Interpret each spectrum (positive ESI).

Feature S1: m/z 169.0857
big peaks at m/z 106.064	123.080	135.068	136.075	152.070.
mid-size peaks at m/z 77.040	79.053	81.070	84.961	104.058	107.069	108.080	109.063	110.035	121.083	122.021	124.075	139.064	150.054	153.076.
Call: The ion is C9H13O3+. A better scan would help confirm this. Some main peaks are unassigned, so the spectrum may be mixed. Elutes at 0.6 min.

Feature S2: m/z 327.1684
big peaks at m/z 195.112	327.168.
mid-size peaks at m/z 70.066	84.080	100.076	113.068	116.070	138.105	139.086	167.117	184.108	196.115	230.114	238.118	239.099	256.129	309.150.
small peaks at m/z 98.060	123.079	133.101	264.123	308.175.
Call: Likely formula C14H22N4O5 ([M+H]+, ion C14H23N4O5+). Estimated probability 0.89. Elutes at 0.7 min.
Structure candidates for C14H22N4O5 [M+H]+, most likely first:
  5% Pro-Asn-Pro, NC(=O)CC(NC(=O)C1CCCN1)C(=O)N1CCCC1C(=O)O
  5% Asn-Pro-Pro, NC(=O)CC(N)C(=O)N1CCCC1C(=O)N1CCCC1C(=O)O
  90% none of these
Annotated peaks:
  m/z 327.168 C14H23N4O5+ (precursor)
  m/z 256.129 C11H18N3O4+
  m/z 239.099 C11H15N2O4+
  m/z 238.118 C11H16N3O3+
  m/z 230.114 C9H16N3O4+
  m/z 195.112 C10H15N2O2+
  m/z 184.108 C8H14N3O2+
  m/z 167.117 C9H15N2O+
  m/z 139.086 C7H11N2O+
  m/z 116.070 C5H10NO2+
  m/z 100.076 C5H10NO+
  m/z 98.060 C5H8NO+
  m/z 84.080 C5H10N+
  m/z 70.066 C4H8N+

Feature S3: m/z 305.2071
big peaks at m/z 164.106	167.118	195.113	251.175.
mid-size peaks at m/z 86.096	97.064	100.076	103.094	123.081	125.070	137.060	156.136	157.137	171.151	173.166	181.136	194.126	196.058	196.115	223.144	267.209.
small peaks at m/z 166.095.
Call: Precursor loses 3 H2O to 251.175. By mass alone: 173.166 C9H21N2O+, 171.151 C9H19N2O+, 86.096 C5H12N+. Formula candidates: C14H29N2O5+ 0.13. Elutes at 0.7 min.

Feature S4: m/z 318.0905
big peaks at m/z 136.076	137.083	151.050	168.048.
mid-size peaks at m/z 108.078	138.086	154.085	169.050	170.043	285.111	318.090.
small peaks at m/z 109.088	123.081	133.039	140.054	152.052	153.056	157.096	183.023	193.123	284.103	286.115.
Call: Formula candidates: C15H16N3O3S+ 0.79. Top candidate: [M+H]+ of C15H15N3O3S. Under C15H16N3O3S+: assigned ions: 284.103 C15H14N3O3+, 168.048 C8H10NOS+, 154.085 C8H12NO2+, 151.050 C7H7N2O2+, 136.076 C8H10NO+, 133.039 C7H5N2O+. Elutes at 0.8 min.

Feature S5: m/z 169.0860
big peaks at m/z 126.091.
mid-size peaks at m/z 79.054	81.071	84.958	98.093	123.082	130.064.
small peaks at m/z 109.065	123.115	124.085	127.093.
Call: The ion is C9H13O3+. A better scan would help confirm this. Some main peaks are unassigned, so the spectrum may be mixed. Elutes at 1.1 min.

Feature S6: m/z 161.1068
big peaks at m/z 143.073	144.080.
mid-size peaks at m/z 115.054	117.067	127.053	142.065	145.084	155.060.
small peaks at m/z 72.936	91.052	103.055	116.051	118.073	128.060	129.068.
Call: [M+H]+ of C10H12N2, probably Tryptamine, NCCc1c[nH]c2ccccc12. Estimated probability 0.82. Elutes at 1.4 min.
Structure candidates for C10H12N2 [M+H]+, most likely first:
  82% Tryptamine, NCCc1c[nH]c2ccccc12
  18% none of these
Annotated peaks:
  m/z 144.080 C10H10N+
  m/z 115.054 C9H7+

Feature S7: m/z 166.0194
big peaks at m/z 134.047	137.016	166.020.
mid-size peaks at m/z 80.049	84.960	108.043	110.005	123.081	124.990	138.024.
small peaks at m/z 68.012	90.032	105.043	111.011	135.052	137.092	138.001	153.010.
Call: Precursor loses CO to 138.024. By mass alone: 68.012 C3H2NO+. Elutes at 1.8 min.

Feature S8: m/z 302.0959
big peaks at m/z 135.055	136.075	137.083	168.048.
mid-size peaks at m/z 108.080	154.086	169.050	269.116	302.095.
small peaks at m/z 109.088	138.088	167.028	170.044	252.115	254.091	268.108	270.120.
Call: Tentatively Cc1c[nH]c(CSc2nc3ccc(O)cc3[nH]2)c(C)c1=O (C15H15N3O2S, [M+H]+). Estimated probability 0.57. Elutes at 1.8 min.
Structure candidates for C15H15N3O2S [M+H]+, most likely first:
  57% Cc1c[nH]c(CSc2nc3ccc(O)cc3[nH]2)c(C)c1=O
  4% COc1ccnc(CSc2nc3c(O)cccc3[nH]2)c1C (in silico)
  39% none of these
Annotated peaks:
  m/z 302.095 C15H16N3O2S+ (precursor)
  m/z 168.048 C8H10NOS+
  m/z 154.086 C8H12NO2+
  m/z 136.075 C8H10NO+
  m/z 135.055 C7H7N2O+
  m/z 108.080 C7H10N+

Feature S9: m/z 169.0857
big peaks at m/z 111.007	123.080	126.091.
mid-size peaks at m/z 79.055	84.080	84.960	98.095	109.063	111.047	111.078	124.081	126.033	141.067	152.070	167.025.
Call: Likely formula C9H12O3 ([M+H]+, ion C9H13O3+). Some main peaks are unassigned, so the spectrum may be mixed. Elutes at 2.0 min.

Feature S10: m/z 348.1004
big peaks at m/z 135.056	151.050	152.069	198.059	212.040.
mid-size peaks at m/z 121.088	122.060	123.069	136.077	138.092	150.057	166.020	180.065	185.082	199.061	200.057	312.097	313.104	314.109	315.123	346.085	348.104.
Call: Formula candidates: C12H24NNaO5PS+ 0.55; C16H18N3O4S+ 0.44. Top candidate: [M+Na]+ of C12H24NO5PS. Under C12H24NNaO5PS+: assigned ions: 314.109 C12H22NNaO5P+, 198.059 C9H12NO2S+, 138.092 C8H12NO+, 122.060 C7H8NO+. Elutes at 2.1 min.

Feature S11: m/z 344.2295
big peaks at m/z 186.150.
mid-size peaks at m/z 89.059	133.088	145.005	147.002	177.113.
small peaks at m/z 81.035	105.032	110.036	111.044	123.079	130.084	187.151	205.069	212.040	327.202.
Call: Ion formula probably C14H34NO8+. Estimated probability 0.76. Elutes at 3.1 min.
Annotated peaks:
  m/z 186.150 C10H20NO2+
  m/z 177.113 C8H17O4+
  m/z 89.059 C4H9O2+

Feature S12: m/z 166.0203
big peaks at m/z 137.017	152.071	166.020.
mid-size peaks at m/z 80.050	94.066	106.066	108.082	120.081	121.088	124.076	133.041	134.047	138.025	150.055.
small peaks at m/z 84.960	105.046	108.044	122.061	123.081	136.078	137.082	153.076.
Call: Precursor loses CO to 138.025. Elutes at 3.2 min.

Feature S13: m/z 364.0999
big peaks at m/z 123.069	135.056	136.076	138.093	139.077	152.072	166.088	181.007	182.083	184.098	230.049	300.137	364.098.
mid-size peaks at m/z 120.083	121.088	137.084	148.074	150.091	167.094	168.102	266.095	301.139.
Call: By mass alone: 138.093 C8H12NO+. Elutes at 3.4 min.

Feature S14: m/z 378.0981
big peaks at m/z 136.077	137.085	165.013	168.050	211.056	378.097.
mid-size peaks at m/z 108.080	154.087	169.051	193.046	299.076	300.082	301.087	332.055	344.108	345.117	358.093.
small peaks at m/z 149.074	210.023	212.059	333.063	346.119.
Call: By mass alone: 154.087 C8H12NO2+. Formula candidates: C19H18F2NO3S+ 0.22. Elutes at 3.5 min.

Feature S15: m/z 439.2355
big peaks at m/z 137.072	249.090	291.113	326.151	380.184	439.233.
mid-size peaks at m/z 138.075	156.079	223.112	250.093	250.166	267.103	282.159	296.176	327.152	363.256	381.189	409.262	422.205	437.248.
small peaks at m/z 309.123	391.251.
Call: Precursor loses NH3 to 422.205. Formula candidates: C24H31N4O4+ 0.48. Elutes at 3.5 min.

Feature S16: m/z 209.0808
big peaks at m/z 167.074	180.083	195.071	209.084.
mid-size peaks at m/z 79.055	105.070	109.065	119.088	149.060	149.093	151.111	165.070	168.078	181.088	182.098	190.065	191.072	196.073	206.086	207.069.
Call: Ion formula probably C11H13O4+. Some main peaks are unassigned, so the spectrum may be mixed. Elutes at 3.5 min.

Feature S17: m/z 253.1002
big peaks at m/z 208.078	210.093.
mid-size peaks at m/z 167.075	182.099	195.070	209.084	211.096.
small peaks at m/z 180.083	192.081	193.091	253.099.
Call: Precursor loses HNCO to 210.093, CH3NO to 208.078. Formula candidates: C12H17N2O2S+ 0.64. Top candidate: [M+H]+ of C12H16N2O2S. Under C12H17N2O2S+: assigned ions: 210.093 C11H16NOS+, 208.078 C11H14NOS+, 182.099 C10H16NS+, 180.083 C10H14NS+. Elutes at 3.5 min.

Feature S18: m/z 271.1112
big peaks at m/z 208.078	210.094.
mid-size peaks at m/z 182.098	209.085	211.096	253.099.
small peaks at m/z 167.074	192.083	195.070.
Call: Likely formula C15H14N2O3 ([M+H]+, ion C15H15N2O3+). Some main peaks are unassigned, so the spectrum may be mixed. Elutes at 3.6 min.

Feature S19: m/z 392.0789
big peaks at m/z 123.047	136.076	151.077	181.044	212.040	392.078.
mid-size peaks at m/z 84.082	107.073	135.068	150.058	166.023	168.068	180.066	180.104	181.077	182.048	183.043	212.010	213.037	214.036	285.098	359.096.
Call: By mass alone: 84.082 C5H10N+. Formula candidates: C13H18N3O9S+ 0.09. Elutes at 3.7 min.

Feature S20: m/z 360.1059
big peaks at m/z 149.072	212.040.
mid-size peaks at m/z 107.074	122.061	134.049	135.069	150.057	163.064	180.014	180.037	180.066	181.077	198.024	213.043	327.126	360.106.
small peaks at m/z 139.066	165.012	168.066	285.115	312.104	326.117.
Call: The ion is C17H18N3O4S+. A better scan would help confirm this. Estimated probability 0.96. Elutes at 3.7 min.
Annotated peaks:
  m/z 168.066 C8H10NO3+
  m/z 150.057 C5H12NO2S+
  m/z 122.061 C7H8NO+

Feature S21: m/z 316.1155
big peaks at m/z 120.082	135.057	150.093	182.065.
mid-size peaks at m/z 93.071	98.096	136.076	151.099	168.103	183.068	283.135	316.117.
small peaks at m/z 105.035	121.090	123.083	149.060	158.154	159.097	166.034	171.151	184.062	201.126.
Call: The ion is C16H18N3O2S+. Some main peaks are unassigned, so the spectrum may be mixed. Elutes at 3.7 min.

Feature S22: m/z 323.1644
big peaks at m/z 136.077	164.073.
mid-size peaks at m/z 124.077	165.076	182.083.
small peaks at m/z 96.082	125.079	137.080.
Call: Ion formula probably C16H23N2O5+. Some main peaks are unassigned, so the spectrum may be mixed. Elutes at 3.8 min.

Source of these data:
Species: Homo sapiens
Mass spectrometer: maXis
Material: feces (swab extract)
Method: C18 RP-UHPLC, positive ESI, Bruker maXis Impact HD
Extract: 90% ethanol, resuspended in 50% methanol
Title: feeding study
Keywords: human, fecal, swab wash test
